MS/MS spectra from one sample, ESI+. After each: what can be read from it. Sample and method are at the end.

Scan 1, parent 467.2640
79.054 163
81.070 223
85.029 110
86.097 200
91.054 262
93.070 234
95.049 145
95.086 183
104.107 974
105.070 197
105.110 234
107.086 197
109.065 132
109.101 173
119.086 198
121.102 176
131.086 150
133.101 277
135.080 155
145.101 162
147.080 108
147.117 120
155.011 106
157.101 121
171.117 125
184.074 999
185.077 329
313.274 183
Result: Fragments with one fitting formula: 171.117 C13H15+, 157.101 C12H13+, 147.117 C11H15+, 135.080 C9H11O+, 131.086 C10H11+, 121.102 C9H13+, 119.086 C9H11+, 109.101 C8H13+, 109.065 C7H9O+, 107.086 C8H11+, 105.070 C8H9+, 104.107 C5H14NO+, 95.086 C7H11+, 95.049 C6H7O+, 93.070 C7H9+, 91.054 C7H7+, 86.097 C5H12N+, 85.029 C4H5O2+, 81.070 C6H9+, 79.054 C6H7+. Formula: undetermined. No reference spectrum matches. RT = 539 s

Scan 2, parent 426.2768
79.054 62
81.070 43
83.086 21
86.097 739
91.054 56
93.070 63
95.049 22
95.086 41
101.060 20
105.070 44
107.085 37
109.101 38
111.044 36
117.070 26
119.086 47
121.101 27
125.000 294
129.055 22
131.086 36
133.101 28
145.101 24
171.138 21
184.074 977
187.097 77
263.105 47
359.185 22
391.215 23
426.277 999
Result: Ion formula probably C23H41NO4P+. (p = 0.53). RT = 542 s.
Fragment ions: m/z 79.054 C6H7+ | m/z 81.070 C6H9+ | m/z 86.097 C5H12N+ | m/z 91.054 C7H7+ | m/z 93.070 C7H9+ | m/z 95.086 C7H11+ | m/z 105.070 C8H9+ | m/z 119.086 C9H11+ | m/z 125.000 C2H6O4P+ | m/z 184.074 C5H15NO4P+ | m/z 426.277 C23H41NO4P+ (precursor)

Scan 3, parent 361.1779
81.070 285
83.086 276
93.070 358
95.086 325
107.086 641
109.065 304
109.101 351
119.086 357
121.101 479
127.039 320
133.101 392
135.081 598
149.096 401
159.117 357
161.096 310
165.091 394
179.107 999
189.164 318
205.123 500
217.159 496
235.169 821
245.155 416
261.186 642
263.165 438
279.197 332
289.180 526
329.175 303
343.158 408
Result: Candidate ion formulas, none certain: C17H30O6P+ (score 0.51, explains 86%); C22H26NaO3+ (score 0.15, explains 91%). The first would be C17H29O6P as [M+H]+. Assuming C17H30O6P+: fragment formulas: 263.165 C16H23O3+, 261.186 C17H25O2+, 245.155 C16H21O2+, 235.169 C15H23O2+, 217.159 C15H21O+, 205.123 C13H17O2+, 189.164 C14H21+, 179.107 C11H15O2+, 165.091 C10H13O2+, 161.096 C11H13O+, 159.117 C12H15+, 149.096 C10H13O+, 135.081 C9H11O+, 127.039 C6H7O3+, 121.101 C9H13+, 119.086 C9H11+, 109.101 C8H13+, 109.065 C7H9O+, 107.086 C8H11+, 95.086 C7H11+, 93.070 C7H9+, 83.086 C6H11+, 81.070 C6H9+. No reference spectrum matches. RT = 518 s

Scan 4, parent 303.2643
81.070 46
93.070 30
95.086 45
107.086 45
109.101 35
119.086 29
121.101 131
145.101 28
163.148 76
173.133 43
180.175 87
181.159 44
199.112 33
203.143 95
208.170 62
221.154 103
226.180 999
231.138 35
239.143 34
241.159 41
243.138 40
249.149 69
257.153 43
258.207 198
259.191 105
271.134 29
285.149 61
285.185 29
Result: Ion formula probably C16H35N2O3+. (p = 0.60). RT = 537 s.
Fragment ions: m/z 81.070 C6H9+ | m/z 95.086 C7H11+ | m/z 107.086 C8H11+ | m/z 121.101 C9H13+ | m/z 163.148 C12H19+ | m/z 208.170 C13H22NO+ loss of C3H13NO2 | m/z 226.180 C13H24NO2+ loss of C3H11NO | m/z 258.207 C14H28NO3+ loss of C2H7N

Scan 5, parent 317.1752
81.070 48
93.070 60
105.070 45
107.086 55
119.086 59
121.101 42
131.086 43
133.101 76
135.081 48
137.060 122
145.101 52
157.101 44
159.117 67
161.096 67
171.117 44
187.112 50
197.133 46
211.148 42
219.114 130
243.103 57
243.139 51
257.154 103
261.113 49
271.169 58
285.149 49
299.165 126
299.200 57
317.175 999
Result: The ion is C19H25O4+. (p = 1.00). RT = 540 s.
Fragment ions: m/z 81.070 C6H9+ | m/z 93.070 C7H9+ | m/z 105.070 C8H9+ | m/z 107.086 C8H11+ | m/z 119.086 C9H11+ | m/z 121.101 C9H13+ | m/z 131.086 C10H11+ | m/z 135.081 C9H11O+ | m/z 137.060 C8H9O2+ | m/z 157.101 C12H13+ | m/z 159.117 C12H15+ | m/z 161.096 C11H13O+ | m/z 171.117 C13H15+ | m/z 187.112 C13H15O+ | m/z 197.133 C15H17+ | m/z 211.148 C16H19+ | m/z 243.139 C16H19O2+ loss of C3H6O2 | m/z 257.154 C17H21O2+ loss of C2H4O2 | m/z 261.113 C15H17O4+ loss of C4H8 | m/z 271.169 C18H23O2+ loss of CH2O2 | m/z 285.149 C18H21O3+ loss of CH4O | m/z 299.165 C19H23O3+ loss of H2O | m/z 317.175 C19H25O4+ (precursor)

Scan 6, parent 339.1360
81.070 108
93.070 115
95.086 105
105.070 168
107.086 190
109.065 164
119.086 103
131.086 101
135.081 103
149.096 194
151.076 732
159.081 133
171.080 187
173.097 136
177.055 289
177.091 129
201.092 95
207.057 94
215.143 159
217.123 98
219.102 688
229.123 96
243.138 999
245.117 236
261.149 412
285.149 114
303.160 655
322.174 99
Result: Ion formula probably C18H24ClO4+. This ion alone may not settle the call. (p = 0.73). RT = 524 s.
Fragment ions: m/z 81.070 C6H9+ | m/z 93.070 C7H9+ | m/z 95.086 C7H11+ | m/z 105.070 C8H9+ | m/z 107.086 C8H11+ | m/z 109.065 C7H9O+ | m/z 119.086 C9H11+ | m/z 131.086 C10H11+ | m/z 135.081 C9H11O+ | m/z 149.096 C10H13O+ | m/z 151.076 C9H11O2+ | m/z 159.081 C11H11O+ | m/z 171.080 C12H11O+ | m/z 173.097 C12H13O+ | m/z 177.055 C10H9O3+ | m/z 177.091 C11H13O2+ | m/z 201.092 C13H13O2+ | m/z 207.057 C12H12ClO+ | m/z 215.143 C15H19O+ | m/z 217.123 C14H17O2+ | m/z 219.102 C13H15O3+ | m/z 229.123 C15H17O2+ | m/z 243.138 C16H19O2+ loss of C2H5ClO2 | m/z 245.117 C15H17O3+ loss of C3H7ClO | m/z 261.149 C16H21O3+ loss of C2H3ClO | m/z 285.149 C18H21O3+ loss of H3ClO | m/z 303.160 C18H23O4+ loss of HCl

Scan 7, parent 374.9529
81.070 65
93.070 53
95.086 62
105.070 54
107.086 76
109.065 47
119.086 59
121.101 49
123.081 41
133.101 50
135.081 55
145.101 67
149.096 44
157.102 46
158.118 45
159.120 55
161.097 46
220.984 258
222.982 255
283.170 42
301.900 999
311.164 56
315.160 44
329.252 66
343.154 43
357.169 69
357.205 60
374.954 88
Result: Fragments with one fitting formula: 135.081 C9H11O+, 119.086 C9H11+, 107.086 C8H11+, 105.070 C8H9+, 95.086 C7H11+, 93.070 C7H9+, 81.070 C6H9+. Candidate ion formulas, none certain: C16H9BrClN2O2+ (score 0.10, explains 48%). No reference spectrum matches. RT = 527 s

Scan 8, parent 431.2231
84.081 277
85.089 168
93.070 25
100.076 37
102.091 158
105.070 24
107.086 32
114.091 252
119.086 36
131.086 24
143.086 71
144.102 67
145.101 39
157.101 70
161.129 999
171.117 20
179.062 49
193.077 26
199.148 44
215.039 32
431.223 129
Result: Fragments with one fitting formula: 161.129 C7H17N2O2+, 157.101 C12H13+, 144.102 C7H14NO2+, 143.086 C11H11+, 114.091 C6H12NO+, 102.091 C5H12NO+, 84.081 C5H10N+. Candidate ion formulas, none certain: C22H37Cl2N2O2+ (score 0.09, explains 97%). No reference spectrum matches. RT = 525 s

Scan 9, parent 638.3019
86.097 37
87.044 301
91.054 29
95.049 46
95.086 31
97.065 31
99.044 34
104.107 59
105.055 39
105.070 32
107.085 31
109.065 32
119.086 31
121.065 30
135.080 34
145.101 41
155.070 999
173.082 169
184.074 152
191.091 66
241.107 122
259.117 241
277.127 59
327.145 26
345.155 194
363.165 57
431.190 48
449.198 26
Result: [M+NH4]+ of C28H44O15, probably CC(O)CC(=O)OC(C)CC(=O)OC(C)CC(=O)OC(C)CC(=O)OC(C)CC(=O)OC(C)CC(=O)OC(C)CC(=O)O. Likely class: Carboxylic acids and derivatives. (p = 0.73). RT = 522 s.
Candidates for C28H44O15 [M+NH4]+, with the chance of each: CC(O)CC(=O)OC(C)CC(=O)OC(C)CC(=O)OC(C)CC(=O)OC(C)CC(=O)OC(C)CC(=O)OC(C)CC(=O)O: 73% | other: 27%
Fragment ions: m/z 87.044 C4H7O2+ | m/z 95.049 C6H7O+ | m/z 155.070 C8H11O3+ | m/z 173.082 C8H13O4+ | m/z 184.074 C9H12O4+• | m/z 191.091 C8H15O5+ | m/z 241.107 C12H17O5+ | m/z 259.117 C12H19O6+ | m/z 345.155 C16H25O8+ | m/z 363.165 C16H27O9+ | m/z 431.190 C20H31O10+

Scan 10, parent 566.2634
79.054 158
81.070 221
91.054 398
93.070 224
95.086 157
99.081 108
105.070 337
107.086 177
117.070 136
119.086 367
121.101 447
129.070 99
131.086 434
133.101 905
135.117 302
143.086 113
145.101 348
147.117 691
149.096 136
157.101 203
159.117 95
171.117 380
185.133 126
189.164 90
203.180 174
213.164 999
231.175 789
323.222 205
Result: Tentatively the lipid SQMG 16:4 (C25H40O11S, [M+NH4]+). (p = 0.56). RT = 534 s.
Fragment ions: m/z 79.054 C6H7+ | m/z 81.070 C6H9+ | m/z 91.054 C7H7+ | m/z 93.070 C7H9+ | m/z 95.086 C7H11+ | m/z 99.081 C6H11O+ | m/z 105.070 C8H9+ | m/z 107.086 C8H11+ | m/z 117.070 C9H9+ | m/z 119.086 C9H11+ | m/z 121.101 C9H13+ | m/z 129.070 C10H9+ | m/z 131.086 C10H11+ | m/z 135.117 C10H15+ | m/z 143.086 C11H11+ | m/z 147.117 C11H15+ | m/z 149.096 C10H13O+ | m/z 157.101 C12H13+ | m/z 159.117 C12H15+ | m/z 171.117 C13H15+ | m/z 185.133 C14H17+ | m/z 189.164 C14H21+ | m/z 203.180 C15H23+ | m/z 213.164 C16H21+ | m/z 231.175 C16H23O+ | m/z 323.222 C19H31O4+

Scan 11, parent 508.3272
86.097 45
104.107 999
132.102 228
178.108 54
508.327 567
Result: Likely CCC=CCC=CCC=CCC=CCC=CCC(=O)OCC(O)COC(OCC[N+](C)(C)C)C(=O)[O-] or a close isomer (C28H45NO7, [M+H]+). (p = 0.71). RT = 545 s.
Candidates for C28H45NO7 [M+H]+, with the chance of each: CCC=CCC=CCC=CCC=CCC=CCC(=O)OCC(O)COC(OCC[N+](C)(C)C)C(=O)[O-]: 71% | other: 29%
Fragment ions: m/z 86.097 C5H12N+ | m/z 104.107 C5H14NO+ | m/z 132.102 C6H14NO2+ | m/z 178.108 C7H16NO4+ | m/z 508.327 C28H46NO7+ (precursor)

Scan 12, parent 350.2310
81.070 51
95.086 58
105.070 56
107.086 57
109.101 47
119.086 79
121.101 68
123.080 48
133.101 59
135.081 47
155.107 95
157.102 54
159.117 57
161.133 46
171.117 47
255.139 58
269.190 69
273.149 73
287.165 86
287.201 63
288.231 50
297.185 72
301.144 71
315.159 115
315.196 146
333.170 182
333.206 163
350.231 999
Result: Ion formula probably C18H33NNaO4+. This ion alone may not settle the call. (p = 0.84). RT = 528 s.
Fragment ions: m/z 81.070 C6H9+ | m/z 95.086 C7H11+ | m/z 105.070 C8H9+ | m/z 107.086 C8H11+ | m/z 109.101 C8H13+ | m/z 119.086 C9H11+ | m/z 121.101 C9H13+ | m/z 123.080 C8H11O+ | m/z 135.081 C9H11O+ | m/z 155.107 C9H15O2+ | m/z 157.102 C12H13+ | m/z 159.117 C12H15+ | m/z 161.133 C12H17+ | m/z 171.117 C13H15+ | m/z 288.231 C17H31NNaO+ loss of CH2O3 | m/z 350.231 C18H33NNaO4+ (precursor)

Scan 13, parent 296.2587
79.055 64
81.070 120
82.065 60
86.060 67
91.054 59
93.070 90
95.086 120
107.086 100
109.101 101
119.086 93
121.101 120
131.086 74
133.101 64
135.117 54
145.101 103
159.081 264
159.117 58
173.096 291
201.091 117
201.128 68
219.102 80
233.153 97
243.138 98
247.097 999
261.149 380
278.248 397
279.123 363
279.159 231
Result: Ion C18H34NO2+, likely [M+H]+ of C18H33NO2; structure open. Some main peaks are unassigned, so the spectrum may be mixed. RT = 541 s

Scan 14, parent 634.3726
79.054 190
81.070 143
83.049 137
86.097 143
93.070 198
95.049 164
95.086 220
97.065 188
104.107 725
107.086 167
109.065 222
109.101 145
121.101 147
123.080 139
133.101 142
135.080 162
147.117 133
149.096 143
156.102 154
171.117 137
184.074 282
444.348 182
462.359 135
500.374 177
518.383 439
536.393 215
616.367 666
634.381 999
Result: Fragments with one fitting formula: 171.117 C13H15+, 156.102 C8H14NO2+, 149.096 C10H13O+, 147.117 C11H15+, 135.080 C9H11O+, 123.080 C8H11O+, 121.101 C9H13+, 109.101 C8H13+, 109.065 C7H9O+, 107.086 C8H11+, 104.107 C5H14NO+, 97.065 C6H9O+, 95.086 C7H11+, 95.049 C6H7O+, 93.070 C7H9+, 86.097 C5H12N+, 83.049 C5H7O+, 81.070 C6H9+, 79.054 C6H7+. Formula: undetermined. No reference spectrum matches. RT = 540 s

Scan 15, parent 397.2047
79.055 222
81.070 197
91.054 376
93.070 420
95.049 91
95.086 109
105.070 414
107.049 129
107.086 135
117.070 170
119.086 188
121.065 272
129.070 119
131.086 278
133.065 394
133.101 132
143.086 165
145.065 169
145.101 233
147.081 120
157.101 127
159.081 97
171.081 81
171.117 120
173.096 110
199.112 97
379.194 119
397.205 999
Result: Precursor loses H2O to 379.194. Candidate ion formulas, none certain: C21H33O5S+ (score 0.75, explains 100%); C24H30ClN2O+ (score 0.17, explains 100%). Assuming C21H33O5S+: fragment formulas: 379.194 C21H31O4S+, 199.112 C14H15O+, 173.096 C12H13O+, 171.117 C13H15+, 171.081 C12H11O+, 159.081 C11H11O+, 157.101 C12H13+, 147.081 C10H11O+, 145.065 C10H9O+, 143.086 C11H11+, 133.065 C9H9O+, 131.086 C10H11+, 129.070 C10H9+, 121.065 C8H9O+, 119.086 C9H11+, 117.070 C9H9+, 107.086 C8H11+, 107.049 C7H7O+, 105.070 C8H9+, 95.086 C7H11+, 95.049 C6H7O+, 93.070 C7H9+, 91.054 C7H7+, 81.070 C6H9+, 79.055 C6H7+. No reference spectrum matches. RT = 527 s

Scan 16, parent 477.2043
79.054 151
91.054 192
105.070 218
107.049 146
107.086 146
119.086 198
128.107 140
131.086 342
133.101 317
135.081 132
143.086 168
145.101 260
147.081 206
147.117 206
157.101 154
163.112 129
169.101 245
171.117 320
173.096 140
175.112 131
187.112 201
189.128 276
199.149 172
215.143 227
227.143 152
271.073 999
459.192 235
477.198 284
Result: Fragments with one fitting formula: 171.117 C13H15+, 169.101 C13H13+, 163.112 C11H15O+, 157.101 C12H13+, 147.117 C11H15+, 143.086 C11H11+, 135.081 C9H11O+, 131.086 C10H11+, 128.107 C7H14NO+, 119.086 C9H11+, 107.086 C8H11+, 107.049 C7H7O+, 105.070 C8H9+, 91.054 C7H7+, 79.054 C6H7+. Formula: undetermined. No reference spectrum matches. RT = 526 s

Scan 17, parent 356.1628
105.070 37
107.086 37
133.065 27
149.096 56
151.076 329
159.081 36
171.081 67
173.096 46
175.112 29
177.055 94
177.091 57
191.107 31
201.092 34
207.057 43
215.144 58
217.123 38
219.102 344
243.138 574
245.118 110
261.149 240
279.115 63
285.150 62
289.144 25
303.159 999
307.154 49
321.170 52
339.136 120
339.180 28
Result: Ion formula probably C18H27ClNO4+. (p = 0.76). RT = 522 s.
Fragment ions: m/z 149.096 C10H13O+ | m/z 151.076 C9H11O2+ | m/z 171.081 C12H11O+ | m/z 173.096 C12H13O+ | m/z 177.055 C10H9O3+ | m/z 177.091 C11H13O2+ | m/z 207.057 C12H12ClO+ | m/z 215.144 C15H19O+ | m/z 219.102 C13H15O3+ | m/z 243.138 C16H19O2+ | m/z 245.118 C15H17O3+ | m/z 261.149 C16H21O3+ loss of C2H6ClNO | m/z 279.115 C16H20ClO2+ loss of C2H7NO2 | m/z 339.136 C18H24ClO4+ loss of NH3

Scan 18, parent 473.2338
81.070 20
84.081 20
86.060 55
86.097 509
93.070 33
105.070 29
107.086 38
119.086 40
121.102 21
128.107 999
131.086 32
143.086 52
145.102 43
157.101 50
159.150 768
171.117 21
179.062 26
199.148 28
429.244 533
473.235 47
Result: Precursor loses CO2 to 429.244. Fragments with one fitting formula: 159.150 C8H19N2O+, 143.086 C11H11+, 128.107 C7H14NO+, 86.097 C5H12N+, 86.060 C4H8NO+. Candidate ion formulas, none certain: C18H37N2O12+ (score 0.10, explains 97%). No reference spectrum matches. RT = 529 s

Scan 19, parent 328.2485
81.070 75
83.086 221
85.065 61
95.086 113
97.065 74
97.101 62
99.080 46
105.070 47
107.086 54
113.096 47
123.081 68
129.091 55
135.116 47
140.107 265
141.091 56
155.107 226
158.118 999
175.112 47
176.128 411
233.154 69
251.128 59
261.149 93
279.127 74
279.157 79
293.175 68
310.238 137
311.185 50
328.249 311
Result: Likely CC(C)CC1NC(=O)CCCCCCCC(C)OC(=O)CC1O or a close isomer (C18H33NO4, [M+H]+). (p = 0.77). RT = 532 s.
Fragment ions: m/z 81.070 C6H9+ | m/z 83.086 C6H11+ | m/z 85.065 C5H9O+ | m/z 95.086 C7H11+ | m/z 97.065 C6H9O+ | m/z 97.101 C7H13+ | m/z 99.080 C6H11O+ | m/z 105.070 C8H9+ | m/z 107.086 C8H11+ | m/z 113.096 C7H13O+ | m/z 123.081 C8H11O+ | m/z 129.091 C7H13O2+ | m/z 135.116 C10H15+ | m/z 140.107 C8H14NO+ | m/z 141.091 C8H13O2+ | m/z 155.107 C9H15O2+ | m/z 158.118 C8H16NO2+ | m/z 175.112 C12H15O+ | m/z 176.128 C8H18NO3+ | m/z 233.154 C15H21O2+ loss of C3H13NO2 | m/z 310.238 C18H32NO3+ loss of H2O | m/z 328.249 C18H34NO4+ (precursor)

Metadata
Source given for the study: Ocean Environmental Samples
Instrument: Q Exactive
Method: Q Exactive
Setting: ocean, CCE P2107 cruise
Project: 220420 CCEP2107JA EnvMetabOrbi
